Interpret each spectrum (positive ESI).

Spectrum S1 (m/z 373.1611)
229.119=1.00 C10H17N2O4+
192.066=0.67 C10H10NO3+
183.113=0.64 C9H15N2O2+
97.029=0.49 C5H5O2+
337.140=0.27 C16H21N2O6+ (2 H2O lost)
307.129=0.22 C15H19N2O5+ (CH6O3 lost)
118.086=0.22 C5H12NO2+
355.150=0.13 C16H23N2O7+ (H2O lost)
220.061=0.13
164.071=0.11 C9H10NO2+
130.086=0.10 C6H12NO2+
84.044=0.10 C4H6NO+
195.113=0.10 C10H15N2O2+
239.103=0.07 C11H15N2O4+
241.119=0.07 C11H17N2O4+
261.124=0.06 C14H17N2O3+
325.140=0.06 C15H21N2O6+ (CH4O2 lost)
211.108=0.05 C10H15N2O3+
127.039=0.05 C6H7O3+
162.055=0.05 C9H8NO2+
291.134=0.04 C15H19N2O4+ (CH6O4 lost)
196.097=0.04
Assignment: Ion formula probably C16H25N2O8+. Eluted at 0.6 min.

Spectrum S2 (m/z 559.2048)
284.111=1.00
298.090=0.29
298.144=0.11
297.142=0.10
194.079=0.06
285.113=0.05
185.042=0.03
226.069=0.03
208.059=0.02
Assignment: Formula candidates: C29H32N2NaO8+ (100% of fragment height). Eluted at 0.6 min.

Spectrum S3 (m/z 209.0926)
181.097=1.00 C9H13N2O2+ (CO lost)
209.093=0.98 C10H13N2O3+ (precursor)
84.960=0.42
84.045=0.40 C4H6NO+
162.992=0.32
191.068=0.19
94.065=0.12 C6H8N+
191.118=0.10
87.044=0.09 C4H7O2+
131.041=0.08
165.055=0.08 C9H9O3+ (CH4N2 lost)
192.065=0.08 C10H10NO3+ (NH3 lost)
145.000=0.07
137.046=0.07
136.076=0.07 C8H10NO+ (C2H3NO2 lost)
125.071=0.06 C6H9N2O+ (C4H4O2 lost)
146.061=0.06 C9H8NO+ (CH5NO2 lost)
181.002=0.06
149.060=0.06 C9H9O2+ (CH4N2O lost)
102.971=0.06
123.092=0.06 C7H11N2+ (C3H2O3 lost)
143.997=0.05
Assignment: Ion C10H13N2O3+, likely [M+H]+ of C10H12N2O3; structure open. Eluted at 0.6 min.

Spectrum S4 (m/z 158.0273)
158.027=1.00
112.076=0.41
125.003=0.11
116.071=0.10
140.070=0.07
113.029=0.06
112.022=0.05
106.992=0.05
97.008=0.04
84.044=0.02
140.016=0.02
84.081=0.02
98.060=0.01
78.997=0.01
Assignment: Ion formula probably C6H8NO2S+. Eluted at 0.7 min.

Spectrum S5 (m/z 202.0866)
167.070=1.00
89.023=0.93
121.065=0.92 C8H9O+ (C4H3NO lost)
79.054=0.86 C6H7+
156.081=0.70 C11H10N+ (CH2O2 lost)
142.032=0.32
174.055=0.29 C10H8NO2+ (C2H4 lost)
184.076=0.25 C12H10NO+ (H2O lost)
202.087=0.25 C12H12NO2+ (precursor)
185.081=0.21
138.091=0.14
141.070=0.14 C11H9+ (CH3NO2 lost)
149.060=0.13 C9H9O2+ (C3H3N lost)
184.096=0.12
158.096=0.12 C11H12N+ (CO2 lost)
166.087=0.09
125.024=0.09
156.066=0.09
184.043=0.08
156.045=0.07 C10H6NO+ (C2H6O lost)
129.070=0.06 C10H9+ (C2H3NO2 lost)
142.087=0.06
Assignment: Ion formula probably C12H12NO2+. Eluted at 0.6 min.

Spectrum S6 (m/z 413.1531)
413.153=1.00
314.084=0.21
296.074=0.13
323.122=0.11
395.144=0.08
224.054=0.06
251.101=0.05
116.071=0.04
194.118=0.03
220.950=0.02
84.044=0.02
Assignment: Formula candidates: C22H25N2O4S+ (86% of fragment height); C16H26N2NaO9+ (94% of fragment height). Top candidate: [M+H]+ of C22H24N2O4S. Assuming C22H25N2O4S+: main product ions: 395.144 C22H23N2O3S+, 323.122 C19H19N2OS+, 314.084 C17H16NO3S+, 296.074 C17H14NO2S+, 224.054 C14H10NS+, 194.118 C11H16NO2+, 116.071 C5H10NO2+, 84.044 C4H6NO+. Eluted at 0.6 min.

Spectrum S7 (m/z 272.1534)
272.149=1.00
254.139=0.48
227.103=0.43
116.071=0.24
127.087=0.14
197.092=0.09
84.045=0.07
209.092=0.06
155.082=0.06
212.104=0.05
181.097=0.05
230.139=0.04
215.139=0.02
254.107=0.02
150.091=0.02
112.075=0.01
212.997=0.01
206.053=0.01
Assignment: Small ions: 127.087 C6H11N2O+, 84.045 C4H6NO+. Eluted at 0.6 min.

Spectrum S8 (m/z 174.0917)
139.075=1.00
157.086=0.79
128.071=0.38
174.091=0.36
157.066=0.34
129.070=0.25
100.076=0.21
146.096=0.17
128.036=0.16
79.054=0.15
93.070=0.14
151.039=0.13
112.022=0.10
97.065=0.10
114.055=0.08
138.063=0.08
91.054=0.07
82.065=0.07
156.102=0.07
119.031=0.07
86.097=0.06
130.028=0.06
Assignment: Composition C11H12NO+; not identified further. Possibly formed in the source. Some main peaks are unassigned, so the spectrum may be mixed. Eluted at 0.6 min.

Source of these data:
Sample origin: Bacillus subtilis
Mass spectrometer: Q Exactive
Preparation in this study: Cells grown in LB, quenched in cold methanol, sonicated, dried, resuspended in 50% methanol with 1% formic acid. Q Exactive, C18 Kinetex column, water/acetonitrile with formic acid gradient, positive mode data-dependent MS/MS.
Data set: Bacillus-Fungus interaction IV
Keywords: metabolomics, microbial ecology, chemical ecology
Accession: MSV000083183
